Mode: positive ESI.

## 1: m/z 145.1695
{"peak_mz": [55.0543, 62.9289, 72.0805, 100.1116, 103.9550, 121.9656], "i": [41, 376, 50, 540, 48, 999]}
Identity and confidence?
Precursor loses C2H7N to 100.1116. By mass alone: 100.1116 C6H14N+, 72.0805 C4H10N+. No formula scored well. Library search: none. Eluted at 8.9 min.

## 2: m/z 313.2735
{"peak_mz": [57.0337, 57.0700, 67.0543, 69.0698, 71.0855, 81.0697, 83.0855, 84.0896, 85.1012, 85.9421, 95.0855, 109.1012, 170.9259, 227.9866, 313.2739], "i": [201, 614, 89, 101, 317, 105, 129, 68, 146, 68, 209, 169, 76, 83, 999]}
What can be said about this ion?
Ion formula probably C19H37O3+. This scan alone may not settle the call. (p = 0.80). Eluted at 8.9 min.
Annotated peaks: 57.0337: C3H5O+; 57.0700: C4H9+; 67.0543: C5H7+; 69.0698: C5H9+; 71.0855: C5H11+; 81.0697: C6H9+; 83.0855: C6H11+; 85.1012: C6H13+; 95.0855: C7H11+; 109.1012: C8H13+; 313.2739: C19H37O3+ precursor

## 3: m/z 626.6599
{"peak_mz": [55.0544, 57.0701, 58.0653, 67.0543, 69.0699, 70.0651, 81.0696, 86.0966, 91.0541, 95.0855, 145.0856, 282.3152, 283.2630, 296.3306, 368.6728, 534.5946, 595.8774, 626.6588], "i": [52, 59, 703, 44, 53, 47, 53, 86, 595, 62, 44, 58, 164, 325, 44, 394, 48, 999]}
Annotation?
[M]+ of C44H84N; a weak lead is benzyl-methyl-dioctadecylazanium, CCCCCCCCCCCCCCCCCC[N+](C)(CCCCCCCCCCCCCCCCCC)Cc1ccccc1 or something close to it. Class: Benzene and substituted derivatives. (p = 0.65). Eluted at 8.9 min.
Candidates for C44H84N [M]+, with the chance of each: 65% benzyl-methyl-dioctadecylazanium, CCCCCCCCCCCCCCCCCC[N+](C)(CCCCCCCCCCCCCCCCCC)Cc1ccccc1; 35% none of these
Annotated peaks: 55.0544: C4H7+; 57.0701: C4H9+; 58.0653: C3H8N+; 67.0543: C5H7+; 69.0699: C5H9+; 70.0651: C4H8N+; 81.0696: C6H9+; 86.0966: C5H12N+; 91.0541: C7H7+; 95.0855: C7H11+; 282.3152: C19H40N+; 296.3306: C20H42N+; 626.6588: C44H84N+ precursor

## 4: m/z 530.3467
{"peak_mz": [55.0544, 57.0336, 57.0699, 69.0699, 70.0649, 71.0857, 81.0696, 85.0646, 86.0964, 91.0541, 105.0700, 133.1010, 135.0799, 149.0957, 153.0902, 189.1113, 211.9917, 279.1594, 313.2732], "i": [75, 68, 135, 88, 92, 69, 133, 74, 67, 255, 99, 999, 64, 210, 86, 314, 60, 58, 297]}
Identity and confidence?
C31H48NO6+; most likely C31H44O6 as [M+NH4]+. No structure assigned. (p = 0.85). Eluted at 8.8 min.
Annotated peaks: 55.0544: C4H7+; 57.0336: C3H5O+; 57.0699: C4H9+; 69.0699: C5H9+; 71.0857: C5H11+; 81.0696: C6H9+; 85.0646: C5H9O+; 91.0541: C7H7+; 105.0700: C8H9+; 133.1010: C10H13+; 135.0799: C9H11O+; 149.0957: C10H13O+; 279.1594: C16H23O4+; 313.2732: C19H37O3+

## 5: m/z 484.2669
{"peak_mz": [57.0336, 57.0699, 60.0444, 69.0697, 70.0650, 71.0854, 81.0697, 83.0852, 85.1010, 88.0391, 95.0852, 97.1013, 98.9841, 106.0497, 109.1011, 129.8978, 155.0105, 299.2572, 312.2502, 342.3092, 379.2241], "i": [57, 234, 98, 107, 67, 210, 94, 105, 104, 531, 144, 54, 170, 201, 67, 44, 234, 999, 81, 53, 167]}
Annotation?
A weak lead: LPS 15:0, C21H42NO9P, [M+H]+. This scan alone may not settle the call. (p = 0.70). Eluted at 8.8 min.
Annotated peaks: 57.0336: C3H5O+; 57.0699: C4H9+; 60.0444: C2H6NO+; 69.0697: C5H9+; 70.0650: C4H8N+; 71.0854: C5H11+; 81.0697: C6H9+; 83.0852: C6H11+; 85.1010: C6H13+; 88.0391: C3H6NO2+; 95.0852: C7H11+; 97.1013: C7H13+; 98.9841: H4O4P+; 106.0497: C3H8NO3+; 109.1011: C8H13+; 155.0105: C3H8O5P+; 299.2572: C18H35O3+; 379.2241: C18H36O6P+

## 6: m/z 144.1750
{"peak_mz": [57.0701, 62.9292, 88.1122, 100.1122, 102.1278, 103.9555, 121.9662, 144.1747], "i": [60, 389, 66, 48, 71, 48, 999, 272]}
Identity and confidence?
Ion formula probably C9H22N+. Some main peaks are unassigned, so the spectrum may be mixed. Eluted at 8.8 min.

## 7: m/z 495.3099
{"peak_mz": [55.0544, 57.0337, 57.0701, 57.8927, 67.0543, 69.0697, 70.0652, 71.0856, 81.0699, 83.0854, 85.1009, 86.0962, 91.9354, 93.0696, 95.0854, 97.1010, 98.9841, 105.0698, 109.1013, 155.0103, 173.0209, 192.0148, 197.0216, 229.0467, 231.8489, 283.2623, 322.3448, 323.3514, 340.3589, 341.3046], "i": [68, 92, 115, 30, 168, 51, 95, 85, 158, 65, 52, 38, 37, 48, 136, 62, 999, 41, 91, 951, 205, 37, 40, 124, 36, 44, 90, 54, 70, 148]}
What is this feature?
C24H48O8P+; most likely C24H47O8P as [M+H]+. No structure assigned. Class: Glycerophospholipids. (p = 0.96). Eluted at 8.8 min.
Annotated peaks: 55.0544: C4H7+; 57.0337: C3H5O+; 57.0701: C4H9+; 67.0543: C5H7+; 69.0697: C5H9+; 71.0856: C5H11+; 81.0699: C6H9+; 83.0854: C6H11+; 85.1009: C6H13+; 93.0696: C7H9+; 95.0854: C7H11+; 97.1010: C7H13+; 98.9841: H4O4P+; 105.0698: C8H9+; 109.1013: C8H13+; 155.0103: C3H8O5P+; 173.0209: C3H10O6P+; 197.0216: C5H10O6P+; 229.0467: C6H14O7P+; 283.2623: C18H35O2+; 341.3046: C21H41O3+

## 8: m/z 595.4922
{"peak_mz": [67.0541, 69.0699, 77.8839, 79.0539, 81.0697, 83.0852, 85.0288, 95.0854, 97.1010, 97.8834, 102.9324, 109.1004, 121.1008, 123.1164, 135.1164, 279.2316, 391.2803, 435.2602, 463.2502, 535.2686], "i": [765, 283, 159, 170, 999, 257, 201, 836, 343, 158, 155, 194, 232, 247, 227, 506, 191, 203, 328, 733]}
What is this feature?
Ion formula probably C36H67O6+. Eluted at 8.8 min.
Annotated peaks: 67.0541: C5H7+; 69.0699: C5H9+; 79.0539: C6H7+; 81.0697: C6H9+; 83.0852: C6H11+; 85.0288: C4H5O2+; 95.0854: C7H11+; 97.1010: C7H13+; 109.1004: C8H13+; 121.1008: C9H13+; 123.1164: C9H15+; 135.1164: C10H15+; 279.2316: C18H31O2+

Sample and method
Species: Mus musculus
Mass spectrometer: Q Exactive
Material: feces
Method: Q Exactive
Strain: C57BL/6J
Dataset: Hyperglycemic Gut Antibiotic Resilience
